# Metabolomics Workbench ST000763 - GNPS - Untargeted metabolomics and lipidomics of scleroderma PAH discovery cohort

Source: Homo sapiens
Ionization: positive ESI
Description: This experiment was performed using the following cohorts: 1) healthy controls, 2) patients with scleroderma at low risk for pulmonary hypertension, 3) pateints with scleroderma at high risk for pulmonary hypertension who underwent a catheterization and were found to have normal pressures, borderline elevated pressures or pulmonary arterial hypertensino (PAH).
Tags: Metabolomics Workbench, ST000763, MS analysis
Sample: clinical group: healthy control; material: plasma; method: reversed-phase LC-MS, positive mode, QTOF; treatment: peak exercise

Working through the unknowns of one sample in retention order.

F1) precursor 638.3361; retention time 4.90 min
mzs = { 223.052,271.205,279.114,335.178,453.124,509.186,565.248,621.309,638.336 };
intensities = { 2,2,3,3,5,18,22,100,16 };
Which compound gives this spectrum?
Best ion formula, uncertain: C33H54NO7P2+. Confidence 0.59.
Candidates for C33H50O7P2 [M+NH4]+, with the chance of each: CC(C)(C)c1ccc(OP2OCC3(CO2)COP(=O)(Oc2ccc(C(C)(C)C)cc2C(C)(C)C)OC3)c(C(C)(C)C)c1 39% | other 61%

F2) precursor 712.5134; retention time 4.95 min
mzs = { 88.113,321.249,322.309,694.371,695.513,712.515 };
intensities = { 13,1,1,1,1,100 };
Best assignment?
Candidate ion formulas, none certain: C43H70NO7+ (score 0.16, explains 86%). Small ions: 88.113 C5H14N+.

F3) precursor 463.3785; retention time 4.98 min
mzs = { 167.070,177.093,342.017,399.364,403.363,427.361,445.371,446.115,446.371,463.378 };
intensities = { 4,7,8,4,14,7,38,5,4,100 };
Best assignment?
Best ion formula, uncertain: C29H51O4+.

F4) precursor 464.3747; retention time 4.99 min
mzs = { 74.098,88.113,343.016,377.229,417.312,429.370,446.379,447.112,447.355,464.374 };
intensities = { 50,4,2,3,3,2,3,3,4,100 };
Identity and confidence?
Best ion formula, uncertain: C28H50NO4+. A better scan would help confirm this.

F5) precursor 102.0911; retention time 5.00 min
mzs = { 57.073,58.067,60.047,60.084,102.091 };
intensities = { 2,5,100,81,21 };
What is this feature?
Best ion formula, uncertain: C5H12NO+.

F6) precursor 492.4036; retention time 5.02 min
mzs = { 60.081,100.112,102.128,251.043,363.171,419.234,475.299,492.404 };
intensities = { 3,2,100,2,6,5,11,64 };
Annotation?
Candidate ion formulas, none certain: C30H54NO4+ (score 0.35, explains 43%). Small ions: 102.128 C6H16N+.

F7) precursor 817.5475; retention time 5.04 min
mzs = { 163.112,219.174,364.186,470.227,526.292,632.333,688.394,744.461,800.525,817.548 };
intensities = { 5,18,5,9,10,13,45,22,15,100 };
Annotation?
Best ion formula, uncertain: C48H73N4O7+. A better scan would help confirm this. Confidence 0.70.

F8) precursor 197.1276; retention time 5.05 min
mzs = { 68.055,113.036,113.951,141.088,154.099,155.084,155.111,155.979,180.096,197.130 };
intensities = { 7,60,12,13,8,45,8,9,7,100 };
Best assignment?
Best ion formula, uncertain: C10H17N2O2+. A better scan would help confirm this.

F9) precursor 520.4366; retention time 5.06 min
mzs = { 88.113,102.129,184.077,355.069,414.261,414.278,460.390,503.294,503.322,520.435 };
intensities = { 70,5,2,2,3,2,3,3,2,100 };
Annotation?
Candidate ion formulas, none certain: C32H58NO4+ (score 0.25, explains 40%). Small ions: 88.113 C5H14N+.

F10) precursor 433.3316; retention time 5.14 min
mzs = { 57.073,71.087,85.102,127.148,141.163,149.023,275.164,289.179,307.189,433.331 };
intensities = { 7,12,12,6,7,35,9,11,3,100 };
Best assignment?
C27H45O4+; most likely C27H44O4 as [M+H]+. No structure assigned. Confidence 1.00.
Candidates for C27H44O4 [M+H]+, with the chance of each: 2-O-decyl 1-O-nonyl benzene-1,2-dicarboxylate, CCCCCCCCCCOC(=O)c1ccccc1C(=O)OCCCCCCCCC 30% | CC(C)CCCCCCCOC(=O)c1ccccc1C(=O)OCCCCCCC(C)C 3% | CC(CCCOC(=O)c1ccccc1C(=O)OCCC(C)CC(C)(C)C)CC(C)(C)C (in silico) 3% | other 64%

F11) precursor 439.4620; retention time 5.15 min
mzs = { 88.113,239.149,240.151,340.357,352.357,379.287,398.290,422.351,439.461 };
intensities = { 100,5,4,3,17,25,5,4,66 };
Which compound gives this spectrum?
Main product ions: 352.357 C23H46NO+, 88.113 C5H14N+. C28H59N2O+; most likely C28H59N2O as [M]+. No structure assigned. Confidence 0.73.
Candidates for C28H59N2O [M]+, with the chance of each: CCCCCCCCCCCCCCCCCCCCCC(=O)NC[N+](C)(C)CCC (in silico) 14% | other 86%

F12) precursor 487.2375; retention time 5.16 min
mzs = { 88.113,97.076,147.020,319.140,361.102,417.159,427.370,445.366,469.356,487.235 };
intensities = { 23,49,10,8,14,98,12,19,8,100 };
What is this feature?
Best ion formula, uncertain: C24H41O6P2+. A better scan would help confirm this.

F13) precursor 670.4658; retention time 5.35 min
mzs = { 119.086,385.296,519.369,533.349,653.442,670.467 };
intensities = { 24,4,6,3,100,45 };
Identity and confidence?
C40H64NO7+; most likely C40H60O7 as [M+NH4]+. No structure assigned. Confidence 0.79.
Candidates for C40H60O7 [M+NH4]+, with the chance of each: CCCCCCCCCCCCCCCCCC(=O)OCC(O)C1OC(c2ccc(C)cc2)OC2COC(c3ccc(C)cc3)OC21 30% | CCCCCCCCCCCCCCCCCC(=O)OCC(O)C1OC(c2ccc(C)c(C)c2)OC2COC(c3ccccc3)OC21 (in silico) 3% | CCCCCCCCCCCCCCCC(=O)OCC(O)C1OC(c2ccc(CC)cc2)OC2COC(c3ccc(CC)cc3)OC21 (in silico) 3% | other 64%

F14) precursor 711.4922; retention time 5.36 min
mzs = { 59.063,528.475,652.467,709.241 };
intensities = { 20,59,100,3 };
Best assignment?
Best ion formula, uncertain: C42H67N2O7+. This ion alone may not settle the call. Confidence 0.81.

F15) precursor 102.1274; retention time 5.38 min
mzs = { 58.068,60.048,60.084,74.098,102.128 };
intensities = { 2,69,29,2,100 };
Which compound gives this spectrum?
Best ion formula, uncertain: C6H16N+.
